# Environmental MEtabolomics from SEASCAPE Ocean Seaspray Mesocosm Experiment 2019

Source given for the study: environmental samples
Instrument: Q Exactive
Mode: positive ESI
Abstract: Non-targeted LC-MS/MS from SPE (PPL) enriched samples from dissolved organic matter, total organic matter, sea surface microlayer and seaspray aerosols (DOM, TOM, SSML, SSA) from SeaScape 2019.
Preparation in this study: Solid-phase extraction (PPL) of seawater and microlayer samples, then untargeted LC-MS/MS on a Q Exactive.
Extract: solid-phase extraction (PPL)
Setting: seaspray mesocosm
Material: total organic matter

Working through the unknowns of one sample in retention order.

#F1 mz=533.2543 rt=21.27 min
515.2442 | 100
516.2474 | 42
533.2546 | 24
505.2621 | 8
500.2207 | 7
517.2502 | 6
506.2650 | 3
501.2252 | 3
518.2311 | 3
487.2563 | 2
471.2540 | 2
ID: Ion formula probably C33H33N4O3+. (p = 0.60).
Fragment ions: 515.2442 C33H31N4O2+ (loss of H2O); 533.2546 C33H33N4O3+ (precursor)

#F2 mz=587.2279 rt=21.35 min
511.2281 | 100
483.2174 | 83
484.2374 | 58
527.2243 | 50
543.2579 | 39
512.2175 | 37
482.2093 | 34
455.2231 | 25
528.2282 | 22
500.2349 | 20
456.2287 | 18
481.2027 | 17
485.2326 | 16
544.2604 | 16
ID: Ion formula probably C35H31N4O5+. This scan alone may not settle the call. (p = 0.73).
Candidates for C35H30N4O5 [M+H]+, with the chance of each: C=CC1=C(C)c2cc3[nH]c(c(C=CC(=O)O)c3C)c3c4nc(cc5[nH]c(cc1n2)c(C)c5C=C)C(C)=C4C(=O)C3C(=O)OC: 0.27; other: 0.73
Fragment ions: 455.2231 C31H27N4+ (loss of C4H4O5); 481.2027 C32H25N4O+ (loss of C3H6O4); 484.2374 C33H30N3O+ (loss of C2HNO4); 485.2326 C32H29N4O+ (loss of C3H2O4)

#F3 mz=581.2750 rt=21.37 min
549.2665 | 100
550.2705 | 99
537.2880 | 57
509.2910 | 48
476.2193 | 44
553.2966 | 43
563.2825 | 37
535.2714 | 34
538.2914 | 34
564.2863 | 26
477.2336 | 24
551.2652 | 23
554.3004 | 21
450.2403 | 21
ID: Ion formula probably C34H37N4O5+. This scan alone may not settle the call.

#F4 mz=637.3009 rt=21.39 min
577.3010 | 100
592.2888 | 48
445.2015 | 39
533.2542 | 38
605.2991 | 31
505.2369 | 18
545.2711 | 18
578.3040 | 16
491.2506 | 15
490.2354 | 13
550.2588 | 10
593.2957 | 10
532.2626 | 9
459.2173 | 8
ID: The ion is C37H41N4O6+. This scan alone may not settle the call.

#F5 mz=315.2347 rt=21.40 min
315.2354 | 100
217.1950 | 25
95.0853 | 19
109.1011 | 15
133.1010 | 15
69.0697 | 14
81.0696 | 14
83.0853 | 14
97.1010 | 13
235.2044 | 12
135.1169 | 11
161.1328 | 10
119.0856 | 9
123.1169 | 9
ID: Candidate ion formulas, none certain: C18H35O2S+ (83% of fragment height). If C18H35O2S+: peaks explained: 217.1950 C16H25+, 161.1328 C12H17+, 135.1169 C10H15+, 133.1010 C10H13+, 123.1169 C9H15+, 119.0856 C9H11+, 109.1011 C8H13+, 97.1010 C7H13+, 95.0853 C7H11+, 83.0853 C6H11+, 81.0696 C6H9+, 69.0697 C5H9+.

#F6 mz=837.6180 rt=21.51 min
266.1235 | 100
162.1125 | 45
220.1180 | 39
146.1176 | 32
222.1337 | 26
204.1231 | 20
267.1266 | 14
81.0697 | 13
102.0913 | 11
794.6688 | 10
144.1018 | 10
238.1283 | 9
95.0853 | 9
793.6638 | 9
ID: Low-mass fragments fit 162.1125 C7H16NO3+, 146.1176 C7H16NO2+, 144.1018 C7H14NO2+, 102.0913 C5H12NO+, 95.0853 C7H11+, 81.0697 C6H9+.

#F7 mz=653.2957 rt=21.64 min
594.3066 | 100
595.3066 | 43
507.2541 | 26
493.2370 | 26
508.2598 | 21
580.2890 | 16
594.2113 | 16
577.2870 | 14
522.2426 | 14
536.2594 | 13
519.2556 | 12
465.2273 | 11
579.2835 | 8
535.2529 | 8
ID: Ion formula probably C37H41N4O7+. This scan alone may not settle the call.

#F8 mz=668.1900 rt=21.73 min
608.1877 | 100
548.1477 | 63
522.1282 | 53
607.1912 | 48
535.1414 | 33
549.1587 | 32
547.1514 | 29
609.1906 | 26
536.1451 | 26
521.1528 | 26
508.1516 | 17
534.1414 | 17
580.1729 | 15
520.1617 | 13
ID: Candidate ion formulas, none certain: C32H34N3O11S+ (97% of fragment height).
